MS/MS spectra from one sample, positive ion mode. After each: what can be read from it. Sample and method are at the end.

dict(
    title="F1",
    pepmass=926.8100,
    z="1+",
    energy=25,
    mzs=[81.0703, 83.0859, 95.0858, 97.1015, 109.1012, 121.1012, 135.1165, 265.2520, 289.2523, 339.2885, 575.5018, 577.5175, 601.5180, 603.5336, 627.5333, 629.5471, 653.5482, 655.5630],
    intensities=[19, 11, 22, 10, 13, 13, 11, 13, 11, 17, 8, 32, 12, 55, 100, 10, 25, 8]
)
Tentative composition C59H106NO6+. Observed at 1045 s.

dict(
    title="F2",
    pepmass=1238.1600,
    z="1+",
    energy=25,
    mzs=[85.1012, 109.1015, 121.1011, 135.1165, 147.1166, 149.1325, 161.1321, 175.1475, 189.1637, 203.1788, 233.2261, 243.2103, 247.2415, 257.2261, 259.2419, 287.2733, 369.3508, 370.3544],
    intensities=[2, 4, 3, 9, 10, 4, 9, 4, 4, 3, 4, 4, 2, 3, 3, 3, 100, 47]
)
By mass alone: 161.1321 C12H17+, 147.1166 C11H15+, 135.1165 C10H15+. No formula scored well. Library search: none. Observed at 1048 s.

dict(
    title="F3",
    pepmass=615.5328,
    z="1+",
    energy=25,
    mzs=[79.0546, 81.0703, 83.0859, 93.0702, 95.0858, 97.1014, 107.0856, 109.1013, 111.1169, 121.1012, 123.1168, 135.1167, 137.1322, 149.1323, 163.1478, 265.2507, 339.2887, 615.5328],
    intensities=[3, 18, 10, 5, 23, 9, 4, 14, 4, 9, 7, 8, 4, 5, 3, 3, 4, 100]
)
Ion C40H71O4+, likely [M+H-H2O]+ of C40H72O5; structure open. (p = 0.85). Observed at 1048 s.
Annotated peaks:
m/z 615.5328 precursor
m/z 339.2887 C21H39O3+
m/z 163.1478 C12H19+
m/z 149.1323 C11H17+
m/z 137.1322 C10H17+
m/z 135.1167 C10H15+
m/z 123.1168 C9H15+
m/z 121.1012 C9H13+
m/z 111.1169 C8H15+
m/z 109.1013 C8H13+
m/z 107.0856 C8H11+
m/z 97.1014 C7H13+
m/z 95.0858 C7H11+
m/z 93.0702 C7H9+
m/z 83.0859 C6H11+
m/z 81.0703 C6H9+
m/z 79.0546 C6H7+

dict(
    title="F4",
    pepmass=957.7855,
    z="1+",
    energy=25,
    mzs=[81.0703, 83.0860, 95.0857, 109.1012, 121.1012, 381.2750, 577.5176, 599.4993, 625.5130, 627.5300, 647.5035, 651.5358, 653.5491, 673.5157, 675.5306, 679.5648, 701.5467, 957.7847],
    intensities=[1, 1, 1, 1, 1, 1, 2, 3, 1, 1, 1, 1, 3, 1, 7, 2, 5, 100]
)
Composition C61H106NaO6+; not identified further. (p = 0.93). Observed at 1049 s.
Annotated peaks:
m/z 957.7847 precursor
m/z 701.5467 C45H74NaO4+
m/z 673.5157 C43H70NaO4+
m/z 651.5358 C43H71O4+
m/z 577.5176 C35H70NaO4+
m/z 121.1012 C9H13+
m/z 109.1012 C8H13+
m/z 95.0857 C7H11+
m/z 83.0860 C6H11+
m/z 81.0703 C6H9+

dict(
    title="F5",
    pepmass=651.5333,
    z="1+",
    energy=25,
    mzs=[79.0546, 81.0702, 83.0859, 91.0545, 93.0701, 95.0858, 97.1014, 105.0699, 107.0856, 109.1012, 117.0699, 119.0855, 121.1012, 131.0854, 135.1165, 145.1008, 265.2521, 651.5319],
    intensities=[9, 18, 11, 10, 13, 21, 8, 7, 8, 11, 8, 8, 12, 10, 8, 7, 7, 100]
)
Ion C43H71O4+, likely [M+H-H2O]+ of C43H72O5; structure open. (p = 0.89). Observed at 1051 s.
Annotated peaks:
m/z 651.5319 precursor
m/z 265.2521 C18H33O+
m/z 145.1008 C11H13+
m/z 135.1165 C10H15+
m/z 131.0854 C10H11+
m/z 121.1012 C9H13+
m/z 119.0855 C9H11+
m/z 117.0699 C9H9+
m/z 109.1012 C8H13+
m/z 107.0856 C8H11+
m/z 105.0699 C8H9+
m/z 97.1014 C7H13+
m/z 95.0858 C7H11+
m/z 93.0701 C7H9+
m/z 91.0545 C7H7+
m/z 83.0859 C6H11+
m/z 81.0702 C6H9+
m/z 79.0546 C6H7+

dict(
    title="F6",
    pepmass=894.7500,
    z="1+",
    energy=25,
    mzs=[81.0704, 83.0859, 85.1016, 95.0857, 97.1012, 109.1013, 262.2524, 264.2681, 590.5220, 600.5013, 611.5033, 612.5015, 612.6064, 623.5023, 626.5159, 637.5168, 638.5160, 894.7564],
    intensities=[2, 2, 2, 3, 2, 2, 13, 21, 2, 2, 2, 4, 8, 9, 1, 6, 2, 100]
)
Tentative composition C55H101NNaO6+. This ion alone may not settle the call. (p = 0.53). Observed at 1052 s.
Annotated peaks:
m/z 894.7564 precursor
m/z 637.5168 C40H70NaO4+
m/z 626.5159 C40H68NO4+
m/z 623.5023 C39H68NaO4+
m/z 264.2681 C18H34N+
m/z 262.2524 C18H32N+
m/z 109.1013 C8H13+
m/z 97.1012 C7H13+
m/z 95.0857 C7H11+
m/z 85.1016 C6H13+
m/z 83.0859 C6H11+
m/z 81.0704 C6H9+

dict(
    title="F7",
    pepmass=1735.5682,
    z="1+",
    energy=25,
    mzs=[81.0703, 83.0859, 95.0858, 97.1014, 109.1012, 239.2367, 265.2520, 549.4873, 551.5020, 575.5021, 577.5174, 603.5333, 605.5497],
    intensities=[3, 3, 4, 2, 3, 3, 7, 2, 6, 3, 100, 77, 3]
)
Composition C110H208NO12+; not identified further. This ion alone may not settle the call. Some main peaks are unassigned, so the spectrum may be mixed. Observed at 1056 s.

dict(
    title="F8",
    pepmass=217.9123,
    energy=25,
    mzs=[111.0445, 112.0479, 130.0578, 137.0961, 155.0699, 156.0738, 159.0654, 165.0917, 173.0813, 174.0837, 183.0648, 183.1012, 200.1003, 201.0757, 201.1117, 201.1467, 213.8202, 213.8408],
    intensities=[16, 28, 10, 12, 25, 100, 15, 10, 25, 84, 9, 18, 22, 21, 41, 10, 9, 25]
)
No formula scored well. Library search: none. Observed at 1056 s.

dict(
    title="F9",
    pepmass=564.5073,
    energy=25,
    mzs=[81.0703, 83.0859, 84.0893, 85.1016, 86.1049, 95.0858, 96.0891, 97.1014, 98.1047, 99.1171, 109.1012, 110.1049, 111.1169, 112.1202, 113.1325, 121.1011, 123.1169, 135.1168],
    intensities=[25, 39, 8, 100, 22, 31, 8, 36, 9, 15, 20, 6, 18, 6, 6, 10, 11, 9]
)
Tentative composition C36H67O4+. The spectrum may be mixed. Observed at 1057 s.

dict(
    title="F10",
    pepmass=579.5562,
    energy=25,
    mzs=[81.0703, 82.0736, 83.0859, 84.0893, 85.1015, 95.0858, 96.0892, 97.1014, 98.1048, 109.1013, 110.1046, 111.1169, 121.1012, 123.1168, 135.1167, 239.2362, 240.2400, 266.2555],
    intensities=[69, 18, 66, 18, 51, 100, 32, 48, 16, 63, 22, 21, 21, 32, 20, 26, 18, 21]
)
By mass alone: 135.1167 C10H15+, 123.1168 C9H15+, 121.1012 C9H13+, 111.1169 C8H15+, 109.1013 C8H13+, 97.1014 C7H13+, 95.0858 C7H11+, 85.1015 C6H13+, 83.0859 C6H11+, 81.0703 C6H9+. Formula candidates: C35H71N4O2+ 0.12. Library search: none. Observed at 1057 s.

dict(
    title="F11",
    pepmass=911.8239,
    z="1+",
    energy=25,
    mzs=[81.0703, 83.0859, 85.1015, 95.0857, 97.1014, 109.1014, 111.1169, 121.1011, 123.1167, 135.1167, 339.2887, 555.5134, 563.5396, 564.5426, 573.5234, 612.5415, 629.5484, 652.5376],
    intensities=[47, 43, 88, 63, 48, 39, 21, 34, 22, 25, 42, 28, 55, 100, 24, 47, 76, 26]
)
Composition C59H108NO5+; not identified further. What was isolated is the M+1 isotope of that ion. (p = 0.97). Observed at 1058 s.

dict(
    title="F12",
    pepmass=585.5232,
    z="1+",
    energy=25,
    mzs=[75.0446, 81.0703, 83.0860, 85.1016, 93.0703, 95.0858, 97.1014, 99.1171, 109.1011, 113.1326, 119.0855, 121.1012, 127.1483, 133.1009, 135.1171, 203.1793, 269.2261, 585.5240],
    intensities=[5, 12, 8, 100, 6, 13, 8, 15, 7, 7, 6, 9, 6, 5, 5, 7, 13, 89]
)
Tentative composition C39H69O3+. Observed at 1062 s.
Annotated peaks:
m/z 585.5240 precursor
m/z 269.2261 C20H29+
m/z 203.1793 C15H23+
m/z 135.1171 C10H15+
m/z 133.1009 C10H13+
m/z 127.1483 C9H19+
m/z 121.1012 C9H13+
m/z 119.0855 C9H11+
m/z 113.1326 C8H17+
m/z 109.1011 C8H13+
m/z 99.1171 C7H15+
m/z 97.1014 C7H13+
m/z 95.0858 C7H11+
m/z 93.0703 C7H9+
m/z 85.1016 C6H13+
m/z 83.0860 C6H11+
m/z 81.0703 C6H9+
m/z 75.0446 C3H7O2+

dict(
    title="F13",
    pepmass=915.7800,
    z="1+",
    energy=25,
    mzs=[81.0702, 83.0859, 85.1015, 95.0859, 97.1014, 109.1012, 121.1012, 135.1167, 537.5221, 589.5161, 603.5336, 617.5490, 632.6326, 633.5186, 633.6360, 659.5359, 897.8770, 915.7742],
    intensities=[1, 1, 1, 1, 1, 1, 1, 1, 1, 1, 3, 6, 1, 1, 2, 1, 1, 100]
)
By mass alone: 135.1167 C10H15+, 121.1012 C9H13+, 109.1012 C8H13+, 97.1014 C7H13+, 95.0859 C7H11+, 85.1015 C6H13+, 83.0859 C6H11+, 81.0702 C6H9+. No formula scored well. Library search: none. Observed at 1063 s.

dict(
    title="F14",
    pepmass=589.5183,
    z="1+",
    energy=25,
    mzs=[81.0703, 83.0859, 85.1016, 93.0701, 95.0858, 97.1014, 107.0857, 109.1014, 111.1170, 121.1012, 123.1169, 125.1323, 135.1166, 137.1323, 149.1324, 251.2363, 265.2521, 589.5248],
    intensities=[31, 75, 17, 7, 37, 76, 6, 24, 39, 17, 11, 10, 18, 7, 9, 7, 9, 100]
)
Formula candidates: C38H69O4+ 0.93. If C38H69O4+: peaks explained: 265.2521 C18H33O+, 251.2363 C17H31O+, 149.1324 C11H17+, 137.1323 C10H17+, 135.1166 C10H15+, 125.1323 C9H17+, 123.1169 C9H15+, 121.1012 C9H13+, 111.1170 C8H15+, 109.1014 C8H13+, 107.0857 C8H11+, 97.1014 C7H13+, 95.0858 C7H11+, 93.0701 C7H9+, 85.1016 C6H13+, 83.0859 C6H11+, 81.0703 C6H9+. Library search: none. The spectrum may be mixed. Observed at 1063 s.

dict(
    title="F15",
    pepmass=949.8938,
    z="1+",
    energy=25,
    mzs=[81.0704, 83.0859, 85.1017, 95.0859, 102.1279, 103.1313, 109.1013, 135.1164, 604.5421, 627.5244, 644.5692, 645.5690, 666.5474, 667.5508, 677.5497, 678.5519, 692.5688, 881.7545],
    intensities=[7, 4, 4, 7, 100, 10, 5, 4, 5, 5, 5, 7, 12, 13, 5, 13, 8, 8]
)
By mass alone: 109.1013 C8H13+, 102.1279 C6H16N+, 95.0859 C7H11+, 81.0704 C6H9+. No formula scored well. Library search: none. Observed at 1065 s.

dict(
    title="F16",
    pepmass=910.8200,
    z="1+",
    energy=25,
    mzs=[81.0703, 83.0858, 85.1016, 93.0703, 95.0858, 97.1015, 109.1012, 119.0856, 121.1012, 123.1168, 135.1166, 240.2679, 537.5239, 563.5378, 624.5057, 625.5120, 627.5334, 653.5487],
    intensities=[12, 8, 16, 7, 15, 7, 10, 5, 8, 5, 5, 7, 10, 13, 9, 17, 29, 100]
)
Composition C59H108NO5+; not identified further. Observed at 1065 s.

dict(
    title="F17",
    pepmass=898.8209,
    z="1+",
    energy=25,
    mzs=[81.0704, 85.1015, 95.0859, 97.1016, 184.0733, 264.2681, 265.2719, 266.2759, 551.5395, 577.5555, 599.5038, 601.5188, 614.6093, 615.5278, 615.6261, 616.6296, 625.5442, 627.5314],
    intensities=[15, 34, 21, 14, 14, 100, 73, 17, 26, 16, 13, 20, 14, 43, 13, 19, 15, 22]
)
By mass alone: 97.1016 C7H13+, 95.0859 C7H11+, 85.1015 C6H13+, 81.0704 C6H9+. No formula scored well. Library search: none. Observed at 1067 s.

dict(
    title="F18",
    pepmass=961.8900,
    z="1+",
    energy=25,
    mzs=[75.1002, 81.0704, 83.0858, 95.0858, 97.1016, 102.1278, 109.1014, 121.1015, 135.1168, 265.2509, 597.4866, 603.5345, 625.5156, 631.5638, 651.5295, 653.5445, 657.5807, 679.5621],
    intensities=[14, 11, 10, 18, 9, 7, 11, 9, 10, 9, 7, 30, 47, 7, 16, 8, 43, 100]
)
Tentative composition C60H117N2O6+. This ion alone may not settle the call. (p = 0.51). Observed at 1071 s.
Annotated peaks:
m/z 679.5621 C40H75N2O6+
m/z 651.5295 C38H71N2O6+
m/z 631.5638 C36H75N2O6+
m/z 625.5156 C36H69N2O6+
m/z 603.5345 C39H71O4+
m/z 135.1168 C10H15+
m/z 121.1015 C9H13+
m/z 109.1014 C8H13+
m/z 102.1278 C6H16N+
m/z 97.1016 C7H13+
m/z 95.0858 C7H11+
m/z 83.0858 C6H11+
m/z 81.0704 C6H9+

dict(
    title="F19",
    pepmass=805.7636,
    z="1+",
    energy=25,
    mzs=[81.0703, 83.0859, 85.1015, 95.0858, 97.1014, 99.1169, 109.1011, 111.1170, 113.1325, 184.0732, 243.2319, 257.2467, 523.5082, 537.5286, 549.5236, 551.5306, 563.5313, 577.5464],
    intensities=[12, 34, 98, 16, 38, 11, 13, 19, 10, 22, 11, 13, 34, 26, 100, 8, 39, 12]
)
Tentative composition C52H101O5+. Observed at 1072 s.
Annotated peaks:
m/z 549.5236 C36H69O3+
m/z 523.5082 C34H67O3+
m/z 257.2467 C16H33O2+
m/z 243.2319 C15H31O2+
m/z 184.0732 C9H12O4+•
m/z 113.1325 C8H17+
m/z 111.1170 C8H15+
m/z 109.1011 C8H13+
m/z 99.1169 C7H15+
m/z 97.1014 C7H13+
m/z 95.0858 C7H11+
m/z 85.1015 C6H13+
m/z 83.0859 C6H11+
m/z 81.0703 C6H9+

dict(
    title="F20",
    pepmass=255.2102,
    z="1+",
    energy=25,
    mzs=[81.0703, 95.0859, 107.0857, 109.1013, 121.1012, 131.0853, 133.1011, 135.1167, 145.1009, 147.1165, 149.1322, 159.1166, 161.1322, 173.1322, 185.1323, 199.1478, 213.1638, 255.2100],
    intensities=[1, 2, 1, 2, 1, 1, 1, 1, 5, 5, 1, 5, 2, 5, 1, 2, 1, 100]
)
Losses from the precursor: C3H6 to 213.1638, C4H8 to 199.1478. By mass alone: 173.1322 C13H17+, 161.1322 C12H17+, 159.1166 C12H15+, 149.1322 C11H17+, 147.1165 C11H15+, 145.1009 C11H13+, 135.1167 C10H15+, 133.1011 C10H13+, 131.0853 C10H11+, 121.1012 C9H13+, 109.1013 C8H13+, 107.0857 C8H11+, 95.0859 C7H11+, 81.0703 C6H9+. No formula scored well. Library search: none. Observed at 1072 s.

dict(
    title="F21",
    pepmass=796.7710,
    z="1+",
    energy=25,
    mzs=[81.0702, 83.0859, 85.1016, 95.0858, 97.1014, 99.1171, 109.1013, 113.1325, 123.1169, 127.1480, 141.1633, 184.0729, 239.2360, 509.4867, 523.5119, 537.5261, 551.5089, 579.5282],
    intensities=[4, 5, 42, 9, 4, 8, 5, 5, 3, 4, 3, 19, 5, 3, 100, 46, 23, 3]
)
Composition C50H102NO5+; not identified further. Observed at 1073 s.

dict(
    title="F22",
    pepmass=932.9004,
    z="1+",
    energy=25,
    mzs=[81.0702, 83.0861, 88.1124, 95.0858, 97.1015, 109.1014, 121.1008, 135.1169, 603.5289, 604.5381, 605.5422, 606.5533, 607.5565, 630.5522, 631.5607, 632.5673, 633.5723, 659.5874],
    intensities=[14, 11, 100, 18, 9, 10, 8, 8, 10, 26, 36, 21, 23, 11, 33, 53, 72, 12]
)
By mass alone: 135.1169 C10H15+, 121.1008 C9H13+, 109.1014 C8H13+, 97.1015 C7H13+, 95.0858 C7H11+, 88.1124 C5H14N+, 83.0861 C6H11+, 81.0702 C6H9+. No formula scored well. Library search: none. The spectrum may be mixed. Observed at 1078 s.

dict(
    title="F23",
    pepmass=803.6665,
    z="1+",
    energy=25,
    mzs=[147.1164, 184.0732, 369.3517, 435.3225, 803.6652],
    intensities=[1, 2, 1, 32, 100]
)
Probably CE 28:6, C55H88O2, as [M+Na]+. This ion alone may not settle the call. (p = 0.75). Observed at 1080 s.
Annotated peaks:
m/z 803.6652 precursor
m/z 435.3225 C28H44NaO2+
m/z 369.3517 C27H45+

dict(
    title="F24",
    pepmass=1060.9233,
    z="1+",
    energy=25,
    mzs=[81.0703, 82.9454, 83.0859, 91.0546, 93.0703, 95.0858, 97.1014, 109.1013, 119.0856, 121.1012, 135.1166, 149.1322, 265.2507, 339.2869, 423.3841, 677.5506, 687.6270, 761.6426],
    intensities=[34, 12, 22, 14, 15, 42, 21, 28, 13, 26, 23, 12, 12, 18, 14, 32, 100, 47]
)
Ion C69H122NO6+, likely [M+NH4]+ of C69H118O6; structure open. (p = 0.88). Observed at 1082 s.
Annotated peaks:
m/z 761.6426 C51H85O4+
m/z 687.6270 C45H83O4+
m/z 677.5506 C45H73O4+
m/z 423.3841 C27H51O3+
m/z 149.1322 C11H17+
m/z 135.1166 C10H15+
m/z 121.1012 C9H13+
m/z 119.0856 C9H11+
m/z 109.1013 C8H13+
m/z 97.1014 C7H13+
m/z 95.0858 C7H11+
m/z 93.0703 C7H9+
m/z 91.0546 C7H7+
m/z 83.0859 C6H11+
m/z 81.0703 C6H9+

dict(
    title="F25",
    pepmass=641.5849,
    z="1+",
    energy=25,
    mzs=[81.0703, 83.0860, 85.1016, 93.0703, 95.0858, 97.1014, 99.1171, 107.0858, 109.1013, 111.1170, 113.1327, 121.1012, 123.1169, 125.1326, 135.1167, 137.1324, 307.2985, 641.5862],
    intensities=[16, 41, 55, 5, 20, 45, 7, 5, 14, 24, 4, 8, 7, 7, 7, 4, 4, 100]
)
Formula candidates: C43H77O3+ 0.90. Top candidate: [M+H]+ of C43H76O3. If C43H77O3+: assigned ions: 137.1324 C10H17+, 135.1167 C10H15+, 125.1326 C9H17+, 123.1169 C9H15+, 121.1012 C9H13+, 113.1327 C8H17+, 111.1170 C8H15+, 109.1013 C8H13+, 107.0858 C8H11+, 99.1171 C7H15+, 97.1014 C7H13+, 95.0858 C7H11+, 93.0703 C7H9+, 85.1016 C6H13+, 83.0860 C6H11+, 81.0703 C6H9+. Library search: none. Observed at 1082 s.

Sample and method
Species: Homo sapiens
MS platform: ABI Sciex 6600 TripleTOF
Run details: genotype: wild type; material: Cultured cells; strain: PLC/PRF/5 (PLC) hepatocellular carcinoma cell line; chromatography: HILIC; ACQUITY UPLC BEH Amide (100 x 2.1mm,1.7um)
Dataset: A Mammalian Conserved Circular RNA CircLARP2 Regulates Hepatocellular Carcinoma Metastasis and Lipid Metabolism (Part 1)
